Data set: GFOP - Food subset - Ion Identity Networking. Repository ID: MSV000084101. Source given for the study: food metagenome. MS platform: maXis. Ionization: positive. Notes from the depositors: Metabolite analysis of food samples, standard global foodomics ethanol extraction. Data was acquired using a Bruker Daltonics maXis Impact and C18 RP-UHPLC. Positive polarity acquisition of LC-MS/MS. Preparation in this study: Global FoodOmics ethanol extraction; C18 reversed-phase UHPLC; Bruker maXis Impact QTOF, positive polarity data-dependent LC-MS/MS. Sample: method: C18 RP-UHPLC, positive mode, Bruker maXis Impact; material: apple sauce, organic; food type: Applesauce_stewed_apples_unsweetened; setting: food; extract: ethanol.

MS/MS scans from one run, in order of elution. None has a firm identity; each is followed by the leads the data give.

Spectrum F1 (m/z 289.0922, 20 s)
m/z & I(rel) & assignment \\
81.036 & 178 &  \\
84.046 & 239 &  \\
85.030 & 91 & C4H5O2+ \\
97.029 & 349 & C5H5O2+ \\
99.046 & 226 &  \\
106.051 & 70 &  \\
109.029 & 410 & C6H5O2+ \\
110.030 & 65 &  \\
123.046 & 89 &  \\
127.040 & 999 & C6H7O3+ \\
128.024 & 92 &  \\
128.044 & 97 &  \\
130.051 & 993 &  \\
151.040 & 68 & C8H7O3+ \\
156.040 & 79 &  \\
161.026 & 67 &  \\
164.033 & 59 &  \\
182.082 & 73 &  \\
200.045 & 118 &  \\
201.059 & 78 &  \\
223.059 & 70 &  \\
228.088 & 93 &  \\
What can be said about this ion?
Tentative composition C12H17O8+. This scan alone may not settle the call.

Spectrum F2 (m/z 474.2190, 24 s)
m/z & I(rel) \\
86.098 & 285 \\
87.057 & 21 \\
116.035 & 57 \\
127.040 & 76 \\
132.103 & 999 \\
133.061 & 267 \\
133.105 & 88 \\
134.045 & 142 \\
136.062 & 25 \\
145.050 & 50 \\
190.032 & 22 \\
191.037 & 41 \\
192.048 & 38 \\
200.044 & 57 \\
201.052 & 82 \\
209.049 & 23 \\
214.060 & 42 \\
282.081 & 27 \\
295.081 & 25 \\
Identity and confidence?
Small ions: 132.103 C6H14NO2+, 127.040 C6H7O3+, 116.035 C4H6NO3+.

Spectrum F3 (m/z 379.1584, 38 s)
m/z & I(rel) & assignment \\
132.959 & 13 &  \\
155.026 & 25 &  \\
157.084 & 12 & C6H14NaO3+ \\
164.029 & 17 &  \\
170.032 & 21 &  \\
189.008 & 15 &  \\
191.040 & 38 &  \\
192.050 & 15 &  \\
200.045 & 86 &  \\
201.053 & 33 &  \\
203.053 & 223 & C6H12NaO6+ \\
217.103 & 65 &  \\
242.100 & 20 &  \\
377.141 & 22 &  \\
379.158 & 999 & C14H28NaO10+ (precursor) \\
Best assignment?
Tentative composition C14H28NaO10+. This scan alone may not settle the call.
Candidates for C14H28O10 [M+Na]+, with the chance of each: CCC(O)C(O)C(OC1OC(CO)C(O)C(O)C1O)C(CO)OC (0.16); CCC(O)C(O)C(O)C(O)CCOC1OC(CO)C(O)C(O)C1O (0.05); OCCOCCOCCOCCOC1OC(CO)C(O)C(O)C1O (0.04); COC(C(O)CO)C(C)C(O)COC1OC(CO)C(O)C(O)C1O (0.03); CCCC(O)C(O)C(OC1OC(CO)C(O)C(O)C1O)C(O)CO (0.03); something else (0.69)

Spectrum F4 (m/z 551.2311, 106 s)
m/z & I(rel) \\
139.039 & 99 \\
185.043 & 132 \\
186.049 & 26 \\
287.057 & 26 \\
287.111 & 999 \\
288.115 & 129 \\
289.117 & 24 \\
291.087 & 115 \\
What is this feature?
Tentative composition C22H40NaO14+.

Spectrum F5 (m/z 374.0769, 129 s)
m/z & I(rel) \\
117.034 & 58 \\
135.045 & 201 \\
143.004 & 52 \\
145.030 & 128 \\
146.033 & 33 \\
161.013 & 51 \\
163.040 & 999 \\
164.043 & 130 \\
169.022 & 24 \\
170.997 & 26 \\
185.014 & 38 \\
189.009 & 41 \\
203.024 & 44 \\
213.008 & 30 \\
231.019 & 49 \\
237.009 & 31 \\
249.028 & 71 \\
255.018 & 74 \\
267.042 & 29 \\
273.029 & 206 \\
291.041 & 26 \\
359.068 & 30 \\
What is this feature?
No annotation.

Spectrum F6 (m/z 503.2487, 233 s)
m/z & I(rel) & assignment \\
107.086 & 74 & C8H11+ \\
109.101 & 57 &  \\
121.066 & 63 & C8H9O+ \\
121.104 & 112 &  \\
129.103 & 77 &  \\
133.066 & 127 & C9H9O+ \\
133.102 & 863 & C10H13+ \\
134.105 & 91 &  \\
135.080 & 96 & C9H11O+ \\
137.097 & 538 & C9H13O+ \\
147.120 & 82 &  \\
149.097 & 84 & C10H13O+ \\
149.133 & 178 & C11H17+ \\
151.113 & 252 & C10H15O+ \\
165.129 & 308 & C11H17O+ \\
166.130 & 60 &  \\
173.133 & 125 & C13H17+ \\
191.143 & 578 &  \\
192.147 & 191 &  \\
209.089 & 61 &  \\
209.154 & 999 & C13H21O2+ \\
210.159 & 235 &  \\
Annotation?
Tentatively CC1=C(C=CC(C)OC2OC(COC3OCC(O)C(O)C3O)C(O)C(O)C2O)C(C)(C)CC(=O)C1 or a related isomer (C24H38O11, [M+H]+). Likely class: Fatty Acyls.
Candidates for C24H38O11 [M+H]+, with the chance of each: CC1=C(C=CC(C)OC2OC(COC3OCC(O)C(O)C3O)C(O)C(O)C2O)C(C)(C)CC(=O)C1 (0.25); CC1=CC(=O)CC(C)(C)C1C=CC(C)OC1OC(COC2OC(CO)C(O)C2O)C(O)C(O)C1O (0.07); CC1=C(C=CC(C)OC2OC(CO)C(O)C(O)C2OC2OCC(O)(CO)C2O)C(C)(C)CC(=O)C1 (0.05); 3-Oxo-alpha-ionol 9-[apiosyl-(1->6)-glucoside], CC1=CC(=O)CC(C)(C)C1C=CC(C)OC1OC(COC2OCC(O)(CO)C2O)C(O)C(O)C1O (0.03); something else (0.60)

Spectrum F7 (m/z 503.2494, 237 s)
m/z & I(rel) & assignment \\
127.040 & 23 &  \\
133.101 & 48 &  \\
137.097 & 94 & C9H13O+ \\
145.050 & 42 & C6H9O4+ \\
149.097 & 35 &  \\
149.133 & 46 & C11H17+ \\
151.113 & 99 & C10H15O+ \\
165.129 & 208 & C11H17O+ \\
166.132 & 22 &  \\
191.144 & 156 & C13H19O+ \\
192.147 & 26 &  \\
193.159 & 22 &  \\
209.154 & 999 & C13H21O2+ \\
210.158 & 159 &  \\
Best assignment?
Tentatively CC1=C(C=CC(C)OC2OC(COC3OCC(O)C(O)C3O)C(O)C(O)C2O)C(C)(C)CC(=O)C1 or a related isomer (C24H38O11, [M+H]+). Likely class: Fatty Acyls.
Candidates for C24H38O11 [M+H]+, with the chance of each: CC1=C(C=CC(C)OC2OC(COC3OCC(O)C(O)C3O)C(O)C(O)C2O)C(C)(C)CC(=O)C1 (0.25); CC1=CC(=O)CC(C)(C)C1C=CC(C)OC1OC(COC2OC(CO)C(O)C2O)C(O)C(O)C1O (0.07); CC1=C(C=CC(C)OC2OC(CO)C(O)C(O)C2OC2OCC(O)(CO)C2O)C(C)(C)CC(=O)C1 (0.05); 3-Oxo-alpha-ionol 9-[apiosyl-(1->6)-glucoside], CC1=CC(=O)CC(C)(C)C1C=CC(C)OC1OC(COC2OCC(O)(CO)C2O)C(O)C(O)C1O (0.03); something else (0.60)

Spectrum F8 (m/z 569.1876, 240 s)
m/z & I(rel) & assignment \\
85.030 & 30 &  \\
97.030 & 56 & C5H5O2+ \\
107.050 & 916 & C7H7O+ \\
108.054 & 72 &  \\
115.040 & 72 & C5H7O3+ \\
127.041 & 51 & C6H7O3+ \\
133.051 & 66 & C5H9O4+ \\
145.051 & 43 & C6H9O4+ \\
149.060 & 101 & C9H9O2+ \\
169.050 & 400 & C8H9O4+ \\
170.054 & 30 &  \\
181.050 & 22 &  \\
193.051 & 26 &  \\
211.062 & 36 &  \\
235.061 & 25 &  \\
275.092 & 999 & C15H15O5+ \\
276.096 & 163 &  \\
299.090 & 23 &  \\
317.102 & 59 &  \\
341.103 & 41 & C19H17O6+ \\
353.101 & 25 &  \\
What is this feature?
Ion C26H33O14+, likely [M+H]+ of C26H32O14; structure open. Likely class: Flavonoids.
Candidates for C26H32O14 [M+H]+, with the chance of each: O=C(CCc1ccc(O)cc1)c1c(O)cc(O)cc1OC1OC(COC2OCC(O)C(O)C2O)C(O)C(O)C1O (0.30); Phloretin xylosyl-galactoside, O=C(CCc1ccc(O)cc1)c1c(O)cc(O)cc1OC1OC(CO)C(O)C(O)C1OC1OC(CO)C(O)C1O (0.04); something else (0.66)

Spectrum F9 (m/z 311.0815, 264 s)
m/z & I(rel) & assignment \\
92.051 & 160 &  \\
93.055 & 23 &  \\
108.045 & 323 & C6H6NO+ \\
109.047 & 24 &  \\
110.061 & 29 &  \\
125.061 & 42 & C7H9O2+ \\
127.050 & 44 & C5H7N2O2+ \\
141.056 & 42 & C7H9O3+ \\
154.062 & 99 & C6H8N3O2+ from *Nc1cc(OC)nc(OC)n1 \\
155.068 & 40 &  \\
156.013 & 374 & C6H6NO2S+ from *S(=O)(=O)c1ccc(N)cc1 \\
156.078 & 999 & C6H10N3O2+ from *Nc1cc(OC)nc(OC)n1 \\
157.079 & 77 &  \\
158.011 & 24 &  \\
173.059 & 59 &  \\
218.023 & 49 & C6H8N3O4S+ from *S(=O)(=O)Nc1cc(OC)nc(OC)n1 \\
230.080 & 34 &  \\
245.103 & 97 &  \\
311.081 & 157 & C12H15N4O4S+ (precursor) \\
What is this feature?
Likely Sulfadimethoxine, COc1cc(NS(=O)(=O)c2ccc(N)cc2)nc(OC)n1 (C12H14N4O4S, [M+H]+). Likely class: Benzene and substituted derivatives.
Candidates for C12H14N4O4S [M+H]+, with the chance of each: Sulfadimethoxine, COc1cc(NS(=O)(=O)c2ccc(N)cc2)nc(OC)n1 (0.78); sulphamoprine, COc1cc(OC)nc(NS(=O)(=O)c2ccc(N)cc2)n1 (0.09); Sulfadoxine, COc1ncnc(NS(=O)(=O)c2ccc(N)cc2)c1OC (0.05); something else (0.08)

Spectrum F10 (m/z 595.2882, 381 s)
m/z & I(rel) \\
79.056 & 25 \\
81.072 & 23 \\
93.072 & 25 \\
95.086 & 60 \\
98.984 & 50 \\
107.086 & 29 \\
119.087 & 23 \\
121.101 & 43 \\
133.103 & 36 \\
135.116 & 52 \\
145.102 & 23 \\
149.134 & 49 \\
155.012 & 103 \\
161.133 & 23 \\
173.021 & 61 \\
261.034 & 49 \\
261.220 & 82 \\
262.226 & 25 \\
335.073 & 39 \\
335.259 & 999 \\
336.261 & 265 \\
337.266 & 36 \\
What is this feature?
Ion formula C27H48O12P+; adduct and structure open.

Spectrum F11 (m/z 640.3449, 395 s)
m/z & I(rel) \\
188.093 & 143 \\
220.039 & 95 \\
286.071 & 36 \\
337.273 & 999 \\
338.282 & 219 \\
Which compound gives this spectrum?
Tentative composition C29H55NO12P+. This scan alone may not settle the call.

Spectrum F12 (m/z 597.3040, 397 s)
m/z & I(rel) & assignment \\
95.087 & 30 &  \\
98.985 & 44 & H4O4P+ \\
109.102 & 29 &  \\
123.117 & 25 &  \\
155.011 & 131 & C3H8O5P+ \\
173.022 & 51 & C3H10O6P+ \\
245.227 & 24 &  \\
261.038 & 42 & C6H14O9P+ \\
263.238 & 63 &  \\
335.073 & 42 &  \\
337.275 & 999 & C21H37O3+ \\
338.278 & 234 &  \\
339.281 & 29 &  \\
What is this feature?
Tentatively the lipid LPI 18:2 (C27H49O12P, [M+H]+).

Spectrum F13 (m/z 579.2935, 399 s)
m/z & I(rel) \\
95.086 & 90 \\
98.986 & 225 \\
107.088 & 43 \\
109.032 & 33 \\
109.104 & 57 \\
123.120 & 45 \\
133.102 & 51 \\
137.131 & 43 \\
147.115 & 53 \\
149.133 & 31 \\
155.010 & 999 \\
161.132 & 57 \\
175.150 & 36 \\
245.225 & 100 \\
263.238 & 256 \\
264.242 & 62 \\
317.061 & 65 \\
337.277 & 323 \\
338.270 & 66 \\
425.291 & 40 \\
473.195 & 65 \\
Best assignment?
Tentative composition C27H48O11P+. This ion alone may not settle the call.

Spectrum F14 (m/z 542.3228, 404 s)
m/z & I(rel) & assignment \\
81.071 & 22 &  \\
86.098 & 72 &  \\
104.108 & 53 & C5H14NO+ \\
109.103 & 29 &  \\
123.119 & 27 &  \\
146.983 & 999 & C2H5NaO4P+ \\
164.995 & 70 &  \\
184.075 & 95 &  \\
212.052 & 24 &  \\
240.101 & 41 &  \\
337.200 & 30 &  \\
337.274 & 839 & C19H38NaO3+ \\
338.278 & 203 &  \\
339.278 & 28 &  \\
359.256 & 44 &  \\
457.231 & 26 &  \\
473.197 & 78 &  \\
483.248 & 693 &  \\
484.253 & 185 &  \\
539.316 & 33 &  \\
539.822 & 28 &  \\
542.323 & 291 & C26H50NNaO7P+ (precursor) \\
What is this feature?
Probably LPC 18:2, C26H50NO7P, as [M+Na]+. This scan alone may not settle the call.

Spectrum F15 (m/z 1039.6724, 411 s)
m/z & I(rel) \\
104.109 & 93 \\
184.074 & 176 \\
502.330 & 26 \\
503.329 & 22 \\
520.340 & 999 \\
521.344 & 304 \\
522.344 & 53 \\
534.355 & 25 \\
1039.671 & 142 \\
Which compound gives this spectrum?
Tentative composition C52H101N2O14P2+. This scan alone may not settle the call. Some main peaks are unassigned, so the spectrum may be mixed.

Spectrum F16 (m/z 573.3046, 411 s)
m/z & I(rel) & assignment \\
98.985 & 40 &  \\
109.101 & 20 &  \\
155.012 & 134 & C3H8O5P+ \\
173.022 & 25 &  \\
239.238 & 44 & C16H31O+ \\
261.039 & 21 &  \\
313.275 & 999 & C19H37O3+ \\
314.278 & 211 &  \\
315.281 & 32 &  \\
335.074 & 27 &  \\
Annotation?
Probably LPI 16:0, C25H49O12P, as [M+H]+.

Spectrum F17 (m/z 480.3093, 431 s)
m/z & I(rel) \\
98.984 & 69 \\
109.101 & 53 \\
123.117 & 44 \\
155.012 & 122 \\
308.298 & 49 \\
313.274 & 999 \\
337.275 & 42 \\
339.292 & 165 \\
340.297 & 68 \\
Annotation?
Ion formula C23H47NO7P+; adduct and structure open.

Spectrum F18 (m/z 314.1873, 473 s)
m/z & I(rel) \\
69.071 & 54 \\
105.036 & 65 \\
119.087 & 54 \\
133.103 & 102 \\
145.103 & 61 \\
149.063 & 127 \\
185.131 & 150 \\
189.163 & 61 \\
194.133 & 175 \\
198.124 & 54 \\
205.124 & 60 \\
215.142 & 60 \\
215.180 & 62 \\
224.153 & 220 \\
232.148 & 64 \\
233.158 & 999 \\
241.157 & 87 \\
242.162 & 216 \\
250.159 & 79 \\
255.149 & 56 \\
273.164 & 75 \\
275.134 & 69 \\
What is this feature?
Small ions: 119.087 C9H11+, 69.071 C5H9+.

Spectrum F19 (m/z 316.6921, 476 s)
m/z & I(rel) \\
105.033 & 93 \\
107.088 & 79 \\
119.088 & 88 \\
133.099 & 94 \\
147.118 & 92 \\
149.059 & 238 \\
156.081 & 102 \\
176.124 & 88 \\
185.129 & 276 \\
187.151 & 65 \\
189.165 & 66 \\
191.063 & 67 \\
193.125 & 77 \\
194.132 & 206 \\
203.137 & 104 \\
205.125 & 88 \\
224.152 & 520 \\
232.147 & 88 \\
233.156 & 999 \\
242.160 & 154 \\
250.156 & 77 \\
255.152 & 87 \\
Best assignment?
Unassigned.

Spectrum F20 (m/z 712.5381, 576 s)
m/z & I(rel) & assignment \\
121.104 & 49 &  \\
175.150 & 39 &  \\
231.213 & 110 & C17H27+ \\
239.240 & 58 &  \\
243.212 & 57 & C18H27+ \\
248.240 & 122 & C17H30N+ \\
260.239 & 999 & C18H30N+ \\
261.242 & 200 &  \\
262.253 & 50 &  \\
272.260 & 39 &  \\
278.249 & 203 & C18H32NO+ \\
279.253 & 39 &  \\
313.276 & 53 & C19H37O3+ \\
502.465 & 77 & C33H60NO2+ \\
514.465 & 102 & C34H60NO2+ \\
515.464 & 56 & C38H59+ \\
516.478 & 48 &  \\
532.475 & 268 & C34H62NO3+ \\
533.482 & 87 & C31H65O6+ \\
575.506 & 813 & C37H67O4+ \\
576.510 & 158 &  \\
694.531 & 65 & C40H72NO8+ \\
Best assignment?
Tentatively the lipid HexCer 34:3;O3 (C40H73NO9, [M+H]+).

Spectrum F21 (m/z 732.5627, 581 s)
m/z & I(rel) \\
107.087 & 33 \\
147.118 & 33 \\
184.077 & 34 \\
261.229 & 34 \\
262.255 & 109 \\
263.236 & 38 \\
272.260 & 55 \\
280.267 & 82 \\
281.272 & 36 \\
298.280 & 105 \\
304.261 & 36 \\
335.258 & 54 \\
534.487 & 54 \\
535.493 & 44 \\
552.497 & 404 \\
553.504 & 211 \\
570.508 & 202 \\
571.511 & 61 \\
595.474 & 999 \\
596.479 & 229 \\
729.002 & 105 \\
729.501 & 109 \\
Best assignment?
Ion formula C40H78NO10+; adduct and structure open. This scan alone may not settle the call.

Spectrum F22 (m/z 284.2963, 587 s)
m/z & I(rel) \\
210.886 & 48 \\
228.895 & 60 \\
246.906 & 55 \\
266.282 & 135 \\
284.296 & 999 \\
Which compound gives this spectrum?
Tentative composition C18H38NO+. This scan alone may not settle the call.
